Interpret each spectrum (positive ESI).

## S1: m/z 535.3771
221.0806 / 0.080 C12H13O4+
277.1429 / 0.232 C16H21O4+
285.1479 / 0.071 C18H21O3+
341.2104 / 0.177 C22H29O3+
343.1898 / 1.000 C21H27O4+
382.3783 / 0.079
399.2518 / 0.076 C25H35O4+
411.2523 / 0.217 C26H35O4+
467.3147 / 0.133 C30H43O4+
535.3738 / 0.075 C35H51O4+ (precursor)
Ion formula probably C35H51O4+. Class: Prenol lipids. Eluted at 641 s.

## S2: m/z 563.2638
476.2197 / 0.032
479.3151 / 0.025
495.3093 / 0.029
503.2438 / 0.294 C32H31N4O2+
535.2699 / 1.000 C33H35N4O3+
563.2643 / 0.904 C34H35N4O4+ (precursor)
Ion formula probably C34H35N4O4+. Eluted at 636 s.
Candidates for C34H34N4O4 [M+H]+, with the chance of each: C=CC1=C(C)c2cc3[nH]c(cc4nc(cc5[nH]c(cc1n2)c(C)c5CCC(=O)O)C(CCOC=O)=C4C)c(C)c3C=C (20%); none of these (80%)

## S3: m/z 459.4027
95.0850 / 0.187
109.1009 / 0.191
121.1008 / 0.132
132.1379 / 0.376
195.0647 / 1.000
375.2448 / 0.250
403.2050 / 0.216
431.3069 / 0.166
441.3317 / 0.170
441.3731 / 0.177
Ion formula probably C27H55O5+. This scan alone may not settle the call. Eluted at 644 s.

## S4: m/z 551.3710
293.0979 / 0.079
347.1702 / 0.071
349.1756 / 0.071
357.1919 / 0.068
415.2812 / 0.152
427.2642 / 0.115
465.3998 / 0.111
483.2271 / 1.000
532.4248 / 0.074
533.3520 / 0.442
Ion formula probably C35H51O5+. This scan alone may not settle the call. Much of the strong signal is not assigned to this ion. Eluted at 629 s.

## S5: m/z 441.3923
95.0851 / 0.103 C7H11+
97.1007 / 0.133 C7H13+
109.1009 / 0.091 C8H13+
135.1166 / 0.101 C10H15+
139.1116 / 0.083 C9H15O+
149.1323 / 0.088 C11H17+
331.3352 / 0.085 C24H43+
349.3459 / 0.196 C24H45O+
423.3831 / 0.141 C27H51O3+
441.3932 / 1.000 C27H53O4+ (precursor)
Tentatively the lipid MG 24:1 (C27H52O4, [M+H]+). Eluted at 628 s.

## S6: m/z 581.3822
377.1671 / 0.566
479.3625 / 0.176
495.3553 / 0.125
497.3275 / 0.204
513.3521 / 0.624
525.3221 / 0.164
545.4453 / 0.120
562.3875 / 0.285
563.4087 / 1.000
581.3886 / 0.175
Ion formula probably C36H53O6+. This scan alone may not settle the call. Much of the strong signal is not assigned to this ion. Eluted at 627 s.

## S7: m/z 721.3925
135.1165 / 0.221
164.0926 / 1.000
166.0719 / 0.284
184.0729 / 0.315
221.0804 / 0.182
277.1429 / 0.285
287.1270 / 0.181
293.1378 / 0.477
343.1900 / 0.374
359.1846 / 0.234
By mass alone: 166.0719 C6H8N5O+, 164.0926 C7H10N5+, 135.1165 C10H15+. Eluted at 642 s.

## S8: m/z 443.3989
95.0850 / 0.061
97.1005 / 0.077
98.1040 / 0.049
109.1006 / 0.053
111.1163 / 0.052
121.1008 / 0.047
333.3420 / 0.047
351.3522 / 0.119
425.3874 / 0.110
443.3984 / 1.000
Ion formula probably C27H53O4+. What was isolated is the M+2 isotope of that ion. Eluted at 646 s.

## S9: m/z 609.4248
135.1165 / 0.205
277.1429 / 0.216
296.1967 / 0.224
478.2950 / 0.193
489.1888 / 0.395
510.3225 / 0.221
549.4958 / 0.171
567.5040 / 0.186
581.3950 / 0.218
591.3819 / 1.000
Mass differences fit C2H4 to 581.3950. By mass alone: 135.1165 C10H15+. Eluted at 640 s.

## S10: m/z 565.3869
235.0961 / 0.199 C13H15O4+
247.0959 / 0.920 C14H15O4+
289.1429 / 0.250 C17H21O4+
303.1586 / 0.276 C18H23O4+
307.1534 / 1.000 C17H23O5+
357.2052 / 0.372 C22H29O4+
373.2002 / 0.467 C22H29O5+
411.2522 / 0.199 C26H35O4+
429.2625 / 0.220 C26H37O5+
441.2627 / 0.244 C27H37O5+
Likely formula C36H52O5 ([M+H]+, ion C36H53O5+). Class: Prenol lipids. Eluted at 631 s.

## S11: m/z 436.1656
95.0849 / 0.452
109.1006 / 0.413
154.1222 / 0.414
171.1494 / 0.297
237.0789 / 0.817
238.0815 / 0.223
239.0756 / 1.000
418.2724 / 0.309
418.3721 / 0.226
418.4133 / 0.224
By mass alone: 171.1494 C9H19N2O+, 154.1222 C9H16NO+, 109.1006 C8H13+, 95.0849 C7H11+. Eluted at 635 s.

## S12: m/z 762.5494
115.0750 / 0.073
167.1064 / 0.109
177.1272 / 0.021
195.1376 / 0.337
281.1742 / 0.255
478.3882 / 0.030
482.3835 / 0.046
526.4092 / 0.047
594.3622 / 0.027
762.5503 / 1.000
By mass alone: 115.0750 C6H11O2+. Eluted at 625 s.

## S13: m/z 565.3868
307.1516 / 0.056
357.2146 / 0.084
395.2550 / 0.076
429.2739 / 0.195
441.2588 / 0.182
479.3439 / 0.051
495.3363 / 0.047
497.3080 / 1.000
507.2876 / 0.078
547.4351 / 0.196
Ion formula probably C36H53O5+. This scan alone may not settle the call. Much of the strong signal is not assigned to this ion. Eluted at 621 s.

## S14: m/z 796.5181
181.1190 / 0.195
185.0383 / 0.086
199.0265 / 0.430
365.1950 / 0.100 C20H29O6+
383.2368 / 1.000 C28H31O+
397.1707 / 0.450 C16H29O11+
563.4001 / 0.104
581.3161 / 0.447 C30H47NO10+•
778.6599 / 0.350
779.5309 / 0.095
Ion formula probably C43H74NO12+. Eluted at 621 s.

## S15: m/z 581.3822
135.1165 / 0.231 C10H15+
289.1430 / 0.225 C17H21O4+
341.1740 / 0.258 C21H25O4+
359.1844 / 0.316 C21H27O5+
361.1998 / 0.210 C21H29O5+
377.1950 / 1.000 C21H29O6+
497.3254 / 0.226 C31H45O5+
513.3206 / 0.245 C31H45O6+
563.3771 / 0.237
581.3842 / 0.842 C36H53O6+ (precursor)
Ion formula probably C36H53O6+. Eluted at 627 s.

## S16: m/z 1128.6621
912.6134 / 0.036
1065.6959 / 0.031
1083.6649 / 1.000 C53H93N7O16+•
1084.6277 / 0.022
1110.9667 / 0.110
1111.6826 / 0.601
Likely valinomycin, CC1OC(=O)C(C(C)C)N=C(O)C(C(C)C)OC(=O)C(C(C)C)N=C(O)C(C)OC(=O)C(C(C)C)N=C(O)C(C(C)C)OC(=O)C(C(C)C)N=C(O)C(C)OC(=O)C(C(C)C)N=C(O)C(C(C)C)OC(=O)C(C(C)C)N=C1O (C54H90N6O18, [M+NH4]+). Class: Peptidomimetics. This scan alone may not settle the call. Eluted at 627 s.
Candidates for C54H90N6O18 [M+NH4]+, with the chance of each: valinomycin, CC1OC(=O)C(C(C)C)N=C(O)C(C(C)C)OC(=O)C(C(C)C)N=C(O)C(C)OC(=O)C(C(C)C)N=C(O)C(C(C)C)OC(=O)C(C(C)C)N=C(O)C(C)OC(=O)C(C(C)C)N=C(O)C(C(C)C)OC(=O)C(C(C)C)N=C1O (82%); none of these (18%)

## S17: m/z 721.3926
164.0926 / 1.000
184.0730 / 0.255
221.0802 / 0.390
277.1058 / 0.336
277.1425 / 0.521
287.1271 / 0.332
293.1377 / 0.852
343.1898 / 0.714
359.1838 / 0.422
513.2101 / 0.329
By mass alone: 164.0926 C7H10N5+. Eluted at 633 s.

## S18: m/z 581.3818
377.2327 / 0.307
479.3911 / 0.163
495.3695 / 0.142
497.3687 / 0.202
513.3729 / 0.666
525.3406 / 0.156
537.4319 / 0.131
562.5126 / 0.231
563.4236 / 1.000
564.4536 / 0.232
Ion formula probably C36H53O6+. This scan alone may not settle the call. Much of the strong signal is not assigned to this ion. Eluted at 636 s.

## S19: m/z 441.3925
95.0850 / 0.141 C7H11+
97.1007 / 0.166 C7H13+
109.1008 / 0.115 C8H13+
111.1164 / 0.107 C8H15+
121.1008 / 0.104 C9H13+
135.1165 / 0.119 C10H15+
149.1322 / 0.120 C11H17+
349.3457 / 0.229 C24H45O+
423.3838 / 0.153 C27H51O3+
441.3938 / 1.000 C27H53O4+ (precursor)
Tentatively the lipid MG 24:1 (C27H52O4, [M+H]+). Eluted at 639 s.

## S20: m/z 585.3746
219.1012 / 0.265 C13H15O3+
259.0961 / 0.210 C15H15O4+
275.1639 / 0.151 C17H23O3+
277.1429 / 0.234 C16H21O4+
281.1169 / 0.114 C18H17O3+
293.1382 / 0.119 C16H21O5+
299.1270 / 0.408 C18H19O4+
315.1585 / 0.375 C19H23O4+
317.1378 / 1.000 C18H21O5+
373.2001 / 0.135 C22H29O5+
Ion formula probably C35H53O7+. Eluted at 642 s.

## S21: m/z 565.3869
307.1598 / 0.075
357.2206 / 0.070
395.3110 / 0.073
425.3141 / 0.057
429.3102 / 0.213
441.2827 / 0.309
495.3374 / 0.058
497.3236 / 1.000 C31H45O5+
507.3616 / 0.082
547.4439 / 0.240
Ion formula C36H53O5+; adduct and structure open. Class: Prenol lipids. This scan alone may not settle the call. Eluted at 631 s.

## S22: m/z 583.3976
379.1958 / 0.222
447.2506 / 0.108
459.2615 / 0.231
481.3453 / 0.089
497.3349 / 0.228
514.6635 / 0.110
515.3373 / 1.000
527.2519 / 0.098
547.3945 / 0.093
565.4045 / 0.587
Ion formula probably C36H55O6+. Much of the strong signal is not assigned to this ion. Eluted at 623 s.

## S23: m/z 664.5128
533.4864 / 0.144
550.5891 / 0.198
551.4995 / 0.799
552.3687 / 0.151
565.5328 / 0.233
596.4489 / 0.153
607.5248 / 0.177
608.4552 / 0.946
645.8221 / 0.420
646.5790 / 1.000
Ion formula probably C39H70NO7+. This scan alone may not settle the call. Eluted at 635 s.

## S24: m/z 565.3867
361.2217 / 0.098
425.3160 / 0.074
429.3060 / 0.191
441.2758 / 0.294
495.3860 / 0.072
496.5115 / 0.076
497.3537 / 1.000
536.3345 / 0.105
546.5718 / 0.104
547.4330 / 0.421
Ion formula C36H53O5+; adduct and structure open. This scan alone may not settle the call. Much of the strong signal is not assigned to this ion. Eluted at 641 s.

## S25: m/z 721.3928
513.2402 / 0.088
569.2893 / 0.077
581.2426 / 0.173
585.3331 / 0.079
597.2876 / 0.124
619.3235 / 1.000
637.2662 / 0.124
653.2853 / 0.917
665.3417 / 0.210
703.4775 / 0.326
Ion formula probably C43H53N4O6+. Eluted at 623 s.

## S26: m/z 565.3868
289.1427 / 0.256 C17H21O4+
291.1583 / 0.261 C17H23O4+
307.1533 / 1.000 C17H23O5+
339.1944 / 0.228 C22H27O3+
355.1898 / 0.206 C22H27O4+
357.2050 / 0.488 C22H29O4+
373.2001 / 0.925 C22H29O5+
411.2520 / 0.245 C26H35O4+
429.2624 / 0.247 C26H37O5+
441.2627 / 0.176 C27H37O5+
Ion formula probably C36H53O5+. Class: Prenol lipids. Eluted at 620 s.

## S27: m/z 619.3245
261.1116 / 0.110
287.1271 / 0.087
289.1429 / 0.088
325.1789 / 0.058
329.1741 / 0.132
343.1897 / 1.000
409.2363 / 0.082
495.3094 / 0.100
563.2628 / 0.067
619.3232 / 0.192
Ranked ion formulas (unconfirmed): C37H47O8+ 0.63. Top candidate: [M+H]+ of C37H46O8. Under C37H47O8+: main product ions: 563.2628 C33H39O8+, 495.3094 C31H43O5+, 409.2363 C26H33O4+, 343.1897 C21H27O4+, 329.1741 C20H25O4+, 325.1789 C21H25O3+, 289.1429 C17H21O4+, 287.1271 C17H19O4+, 261.1116 C15H17O4+. Eluted at 626 s.

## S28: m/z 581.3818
135.1165 / 0.404 C10H15+
289.1429 / 0.321 C17H21O4+
307.1533 / 0.297 C17H23O5+
326.3048 / 0.680
359.1843 / 0.355 C21H27O5+
361.2001 / 0.312 C21H29O5+
377.1950 / 0.890 C21H29O6+
513.3215 / 0.337 C31H45O6+
563.3738 / 0.376 C36H51O5+
581.3820 / 1.000 C36H53O6+ (precursor)
Ion formula probably C36H53O6+. Eluted at 636 s.

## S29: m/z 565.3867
235.0963 / 0.192 C13H15O4+
247.0961 / 1.000 C14H15O4+
289.1429 / 0.250 C17H21O4+
303.1588 / 0.253 C18H23O4+
307.1537 / 0.730 C17H23O5+
357.2054 / 0.273 C22H29O4+
373.2004 / 0.275 C22H29O5+
441.2630 / 0.206 C27H37O5+
536.2731 / 0.376
537.2761 / 0.229
Likely formula C36H52O5 ([M+H]+, ion C36H53O5+). Eluted at 640 s.

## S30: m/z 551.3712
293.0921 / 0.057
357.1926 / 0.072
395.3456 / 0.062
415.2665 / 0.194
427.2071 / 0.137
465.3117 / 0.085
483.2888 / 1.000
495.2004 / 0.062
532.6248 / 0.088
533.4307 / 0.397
Ion formula probably C35H51O5+. This scan alone may not settle the call. Much of the strong signal is not assigned to this ion. Eluted at 638 s.

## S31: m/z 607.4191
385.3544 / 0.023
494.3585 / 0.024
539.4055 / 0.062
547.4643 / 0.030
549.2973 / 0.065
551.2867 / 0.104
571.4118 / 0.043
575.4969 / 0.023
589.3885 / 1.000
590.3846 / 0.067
Ion formula probably C35H59O8+. This scan alone may not settle the call. Much of the strong signal is not assigned to this ion. Eluted at 636 s.

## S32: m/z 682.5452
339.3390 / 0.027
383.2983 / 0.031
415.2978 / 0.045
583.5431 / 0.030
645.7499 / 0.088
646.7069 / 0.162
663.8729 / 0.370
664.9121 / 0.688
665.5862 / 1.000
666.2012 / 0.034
Reads as inorganic or metal-containing ion. Eluted at 643 s.

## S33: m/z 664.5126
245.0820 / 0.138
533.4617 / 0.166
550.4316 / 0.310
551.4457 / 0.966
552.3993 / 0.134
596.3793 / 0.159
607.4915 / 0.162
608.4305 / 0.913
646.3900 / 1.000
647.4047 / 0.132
Ion formula probably C39H70NO7+. This scan alone may not settle the call. Eluted at 625 s.

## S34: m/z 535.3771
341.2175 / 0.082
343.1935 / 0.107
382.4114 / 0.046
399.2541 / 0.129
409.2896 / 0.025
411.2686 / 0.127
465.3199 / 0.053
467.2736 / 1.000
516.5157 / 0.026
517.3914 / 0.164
Ion formula probably C35H51O4+. This scan alone may not settle the call. Much of the strong signal is not assigned to this ion. Eluted at 641 s.

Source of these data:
Source given for the study: soil microbial community
Acquired on: LTQ Orbitrap Velos Pro
Method: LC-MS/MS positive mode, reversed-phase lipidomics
Material: arid grassland soil
Time: 90 min after wet-up
Treatment: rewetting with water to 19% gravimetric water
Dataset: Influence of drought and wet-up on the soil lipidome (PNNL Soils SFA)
